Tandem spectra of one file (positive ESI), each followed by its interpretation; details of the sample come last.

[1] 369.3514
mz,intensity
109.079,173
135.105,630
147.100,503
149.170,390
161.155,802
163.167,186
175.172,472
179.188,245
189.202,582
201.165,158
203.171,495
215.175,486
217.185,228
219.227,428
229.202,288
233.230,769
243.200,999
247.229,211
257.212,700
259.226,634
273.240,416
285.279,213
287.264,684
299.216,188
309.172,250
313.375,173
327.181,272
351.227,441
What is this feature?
Best ion formula, uncertain: C27H45+. A better scan would help confirm this. Some main peaks are unassigned, so the spectrum may be mixed. RT = 1835 s

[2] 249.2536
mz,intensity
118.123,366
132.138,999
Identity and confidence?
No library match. Formula: undetermined. Fragments with one fitting formula: 132.138 C7H18NO+, 118.123 C6H16NO+. RT = 1836 s

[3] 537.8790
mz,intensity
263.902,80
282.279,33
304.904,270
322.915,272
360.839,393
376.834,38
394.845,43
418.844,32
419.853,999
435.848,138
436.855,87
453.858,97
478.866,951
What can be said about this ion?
Reads as inorganic or metal-containing ion. RT = 1836 s

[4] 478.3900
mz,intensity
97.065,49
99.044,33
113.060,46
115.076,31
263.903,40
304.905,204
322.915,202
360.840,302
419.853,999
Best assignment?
Best ion formula, uncertain: C29H52NO4+. A better scan would help confirm this. Some main peaks are unassigned, so the spectrum may be mixed. RT = 1841 s

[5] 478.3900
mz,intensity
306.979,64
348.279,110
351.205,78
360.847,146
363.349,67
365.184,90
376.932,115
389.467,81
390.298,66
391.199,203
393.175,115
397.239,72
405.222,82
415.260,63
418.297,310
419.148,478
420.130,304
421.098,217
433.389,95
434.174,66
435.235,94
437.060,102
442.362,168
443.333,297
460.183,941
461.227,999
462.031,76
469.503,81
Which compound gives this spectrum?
Best ion formula, uncertain: C29H52NO4+. A better scan would help confirm this. RT = 1841 s

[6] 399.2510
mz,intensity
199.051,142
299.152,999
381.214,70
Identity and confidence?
The ion is C18H40O7P+. A better scan would help confirm this. Some main peaks are unassigned, so the spectrum may be mixed. RT = 1842 s

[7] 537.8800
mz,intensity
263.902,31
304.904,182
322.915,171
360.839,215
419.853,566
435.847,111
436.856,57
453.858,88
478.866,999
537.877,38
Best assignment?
Reads as inorganic or metal-containing ion. RT = 1845 s

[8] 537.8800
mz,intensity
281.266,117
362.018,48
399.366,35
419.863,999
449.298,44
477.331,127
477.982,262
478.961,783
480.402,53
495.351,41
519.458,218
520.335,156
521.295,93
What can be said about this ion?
Reads as inorganic or metal-containing ion. A better scan would help confirm this. RT = 1845 s

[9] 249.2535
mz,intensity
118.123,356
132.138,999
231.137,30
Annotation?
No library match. Formula: undetermined. Fragments with one fitting formula: 132.138 C7H18NO+, 118.123 C6H16NO+. RT = 1847 s

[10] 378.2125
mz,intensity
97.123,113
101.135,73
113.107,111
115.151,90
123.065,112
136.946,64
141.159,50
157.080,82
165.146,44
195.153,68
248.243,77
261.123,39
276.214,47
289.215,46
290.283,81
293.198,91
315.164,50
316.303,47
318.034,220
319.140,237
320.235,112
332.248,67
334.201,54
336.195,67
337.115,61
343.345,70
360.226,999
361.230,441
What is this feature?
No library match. Formula: undetermined. Losses from the precursor: C3H9N to 319.140. Fragments with one fitting formula: 113.107 C6H13N2+. RT = 1849 s

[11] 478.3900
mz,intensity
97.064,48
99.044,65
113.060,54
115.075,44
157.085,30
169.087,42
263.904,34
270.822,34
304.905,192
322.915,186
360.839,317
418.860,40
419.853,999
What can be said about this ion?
Best ion formula, uncertain: C29H52NO4+. A better scan would help confirm this. Some main peaks are unassigned, so the spectrum may be mixed. RT = 1856 s

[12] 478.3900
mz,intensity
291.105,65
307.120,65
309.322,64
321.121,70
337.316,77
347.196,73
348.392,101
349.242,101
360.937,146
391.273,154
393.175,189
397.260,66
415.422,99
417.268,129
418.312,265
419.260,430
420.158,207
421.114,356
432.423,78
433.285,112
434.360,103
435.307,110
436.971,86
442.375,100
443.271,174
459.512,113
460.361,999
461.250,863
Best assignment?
Best ion formula, uncertain: C29H52NO4+. A better scan would help confirm this. RT = 1857 s

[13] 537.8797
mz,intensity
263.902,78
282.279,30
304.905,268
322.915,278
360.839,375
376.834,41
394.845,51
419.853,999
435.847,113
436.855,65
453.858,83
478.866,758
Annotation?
Reads as inorganic or metal-containing ion. RT = 1857 s

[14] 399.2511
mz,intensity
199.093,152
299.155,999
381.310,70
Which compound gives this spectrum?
The ion is C18H40O7P+. A better scan would help confirm this. Some main peaks are unassigned, so the spectrum may be mixed. RT = 1859 s

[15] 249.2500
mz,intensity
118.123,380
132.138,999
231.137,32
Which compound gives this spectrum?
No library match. Formula: undetermined. RT = 1860 s

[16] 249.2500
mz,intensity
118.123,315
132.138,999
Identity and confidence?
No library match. Formula: undetermined. RT = 1868 s

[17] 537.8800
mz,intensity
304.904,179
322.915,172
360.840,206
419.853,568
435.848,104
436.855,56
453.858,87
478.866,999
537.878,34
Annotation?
Reads as inorganic or metal-containing ion. RT = 1870 s

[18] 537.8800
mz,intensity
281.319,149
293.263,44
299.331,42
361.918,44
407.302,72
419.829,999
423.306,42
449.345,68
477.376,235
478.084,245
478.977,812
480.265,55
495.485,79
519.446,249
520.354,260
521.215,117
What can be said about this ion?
Reads as inorganic or metal-containing ion. A better scan would help confirm this. RT = 1871 s

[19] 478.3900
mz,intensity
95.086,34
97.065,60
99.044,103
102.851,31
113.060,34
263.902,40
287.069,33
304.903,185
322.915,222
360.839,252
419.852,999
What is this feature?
Best ion formula, uncertain: C29H52NO4+. A better scan would help confirm this. Some main peaks are unassigned, so the spectrum may be mixed. RT = 1871 s

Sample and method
Mass spectrometer: LTQ Velos ETD
This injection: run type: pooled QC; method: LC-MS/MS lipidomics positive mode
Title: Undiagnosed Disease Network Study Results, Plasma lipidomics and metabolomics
